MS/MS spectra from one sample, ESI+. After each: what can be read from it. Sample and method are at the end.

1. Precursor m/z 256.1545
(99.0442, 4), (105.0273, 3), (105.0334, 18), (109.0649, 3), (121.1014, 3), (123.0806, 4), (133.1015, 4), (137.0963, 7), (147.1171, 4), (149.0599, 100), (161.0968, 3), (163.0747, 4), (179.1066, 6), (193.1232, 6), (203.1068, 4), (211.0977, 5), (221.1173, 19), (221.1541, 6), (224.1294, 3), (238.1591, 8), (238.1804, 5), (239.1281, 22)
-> Likely formula C13H18O4 ([M+NH4]+, ion C13H22NO4+). Eluted at 5.8 min.

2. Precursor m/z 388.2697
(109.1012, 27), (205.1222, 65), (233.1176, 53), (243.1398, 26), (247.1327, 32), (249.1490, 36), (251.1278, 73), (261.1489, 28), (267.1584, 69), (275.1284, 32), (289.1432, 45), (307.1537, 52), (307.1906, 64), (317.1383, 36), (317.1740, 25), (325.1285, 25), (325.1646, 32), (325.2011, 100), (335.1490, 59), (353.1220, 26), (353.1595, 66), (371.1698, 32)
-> Likely formula C20H34O6 ([M+NH4]+, ion C20H38NO6+). Much of the strong signal is not assigned to this ion. Eluted at 5.8 min.

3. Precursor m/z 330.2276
(95.0856, 21) (C7H11+), (107.0854, 22) (C8H11+), (123.0808, 25) (C8H11O+), (133.1014, 27) (C10H13+ loss of C7H19NO5), (149.0600, 45) (C9H9O2+ loss of C8H23NO3), (179.1069, 24) (C11H15O2+ loss of C6H17NO3), (203.1439, 25) (C14H19O+ loss of C3H13NO4), (211.0970, 28), (221.1539, 21) (C14H21O2+ loss of C3H11NO3), (231.1382, 32) (C15H19O2+ loss of C2H13NO3), (235.1331, 29) (C14H19O3+ loss of C3H13NO2), (249.1113, 23), (249.1493, 76) (C15H21O3+ loss of C2H11NO2), (267.1241, 34), (267.1594, 100) (C15H23O4+ loss of C2H9NO), (277.1066, 29), (277.1446, 35), (295.1181, 32), (295.1536, 43), (312.1951, 29), (312.2330, 40), (313.1285, 38)
-> Likely formula C17H28O5 ([M+NH4]+, ion C17H32NO5+). Estimated probability 0.75. Eluted at 5.8 min.

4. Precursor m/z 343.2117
(83.0858, 27) (C6H11+), (98.9843, 16), (99.0805, 22) (C6H11O+), (107.0857, 23) (C8H11+), (147.0807, 14) (C10H11O+ loss of C8H20O5), (159.1171, 16) (C12H15+ loss of C6H16O6), (165.0912, 39) (C10H13O2+ loss of C8H18O4), (175.1487, 15) (C13H19+ loss of C5H12O6), (187.1119, 27) (C13H15O+ loss of C5H16O5), (193.0859, 13), (203.1433, 50), (205.1225, 100), (215.1069, 13), (221.1537, 24) (C14H21O2+ loss of C4H10O4), (233.1176, 73), (249.1487, 51) (C15H21O3+ loss of C3H10O3), (251.1280, 84), (261.1858, 21) (C17H25O2+ loss of CH6O4), (267.1595, 54) (C15H23O4+ loss of C3H8O2), (289.1797, 20) (C18H25O3+ loss of 3 H2O), (307.1906, 36) (C18H27O4+ loss of 2 H2O), (325.2018, 28) (C18H29O5+ loss of H2O)
-> Tentative composition C18H31O6+. Estimated probability 0.81. Eluted at 5.8 min.

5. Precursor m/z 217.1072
(83.0493, 17) (C5H7O+ loss of C5H10O4), (83.0857, 3), (85.0650, 5) (C5H9O+ loss of C5H8O4), (87.0442, 2), (88.1122, 4), (89.0234, 3), (89.0598, 9) (C4H9O2+ loss of C6H8O3), (89.1156, 3), (97.0649, 14) (C6H9O+ loss of C4H8O4), (101.0598, 13) (C5H9O2+ loss of C5H8O3), (111.0442, 59) (C6H7O2+ loss of C4H10O3), (127.0754, 4) (C7H11O2+ loss of C3H6O3), (129.0547, 22) (C6H9O3+ loss of C4H8O2), (155.0704, 100) (C8H11O3+ loss of C2H6O2), (157.0861, 18) (C8H13O3+ loss of C2H4O2), (170.1541, 6), (171.1575, 58), (173.0810, 92) (C8H13O4+ loss of C2H4O), (182.1259, 3), (199.0967, 11) (C10H15O4+ loss of H2O), (199.1524, 61), (217.1070, 71) (precursor)
-> [M+H]+ of C10H16O5; a weak lead is Lactone G (AA-DEG), O=C1CCCCC(=O)OCCOCCO1 or something close to it. Estimated probability 0.59. Eluted at 5.8 min.
Chance of each structure for C10H16O5 [M+H]+: Lactone G (AA-DEG), O=C1CCCCC(=O)OCCOCCO1 (0.41) | none of these (0.59)

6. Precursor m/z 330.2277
(99.0442, 20) (C5H7O2+), (109.0652, 19) (C7H9O+), (165.0911, 20) (C10H13O2+ loss of C7H19NO3), (181.1228, 40) (C11H17O2+ loss of C6H15NO3), (203.1433, 41) (C14H19O+ loss of C3H13NO4), (209.1179, 22), (211.0958, 19), (221.1171, 20), (227.1283, 20) (C12H19O4+ loss of C5H13NO), (231.1386, 37) (C15H19O2+ loss of C2H13NO3), (235.0970, 20), (235.1334, 20) (C14H19O3+ loss of C3H13NO2), (249.1489, 100) (C15H21O3+ loss of C2H11NO2), (267.1237, 44), (267.1592, 77) (C15H23O4+ loss of C2H9NO), (277.1434, 48), (295.1178, 62), (295.1544, 63), (312.1957, 32), (312.2334, 31), (313.1284, 36), (313.1651, 23)
-> Likely formula C17H28O5 ([M+NH4]+, ion C17H32NO5+). Estimated probability 0.76. Eluted at 5.6 min.

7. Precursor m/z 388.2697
(149.0962, 12) (C10H13O+), (179.1070, 12) (C11H15O2+), (217.1597, 16), (221.1540, 21), (241.1440, 12) (C13H21O4+ loss of C7H17NO2), (245.1540, 18), (249.1490, 15), (251.1281, 20), (261.1850, 16) (C17H25O2+ loss of C3H13NO4), (263.1647, 20), (267.1591, 35), (271.1693, 13) (C18H23O2+ loss of C2H15NO4), (281.1743, 13), (285.1697, 17) (C15H25O5+ loss of C5H13NO), (289.1801, 35) (C18H25O3+ loss of C2H13NO3), (307.1544, 14), (307.1906, 53) (C18H27O4+ loss of C2H11NO2), (325.2012, 100) (C18H29O5+ loss of C2H9NO), (335.1490, 12), (343.2119, 22) (C18H31O6+ loss of C2H7N), (353.1595, 15), (388.2754, 32)
-> Tentative composition C20H38NO6+. Estimated probability 0.52. Eluted at 5.6 min.

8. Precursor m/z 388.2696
(139.0754, 16) (C8H11O2+), (149.0963, 17) (C10H13O+), (179.1069, 22) (C11H15O2+), (195.1378, 20) (C12H19O2+ loss of C8H19NO4), (205.1223, 16) (C13H17O2+ loss of C7H21NO4), (217.1589, 26), (221.1538, 18), (225.1120, 16), (233.1174, 16), (241.1434, 34) (C13H21O4+ loss of C7H17NO2), (245.1539, 26), (251.1281, 15), (261.1846, 17) (C17H25O2+ loss of C3H13NO4), (263.1646, 36), (267.1592, 30), (281.1750, 30), (285.1698, 27) (C15H25O5+ loss of C5H13NO), (289.1797, 39) (C18H25O3+ loss of C2H13NO3), (307.1899, 64) (C18H27O4+ loss of C2H11NO2), (325.2010, 100) (C18H29O5+ loss of C2H9NO), (343.2123, 25) (C18H31O6+ loss of C2H7N), (388.2738, 36) (precursor)
-> Tentative composition C20H38NO6+. Estimated probability 0.52. Eluted at 5.7 min.

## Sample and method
Source given for the study: environmental samples
MS platform: Q Exactive
Setting: coral reef
Material: reef water dissolved organic matter
Data set: Moorea2021 Diel PearlJam Recharge
Keywords: Coral reefs, DOM
Repository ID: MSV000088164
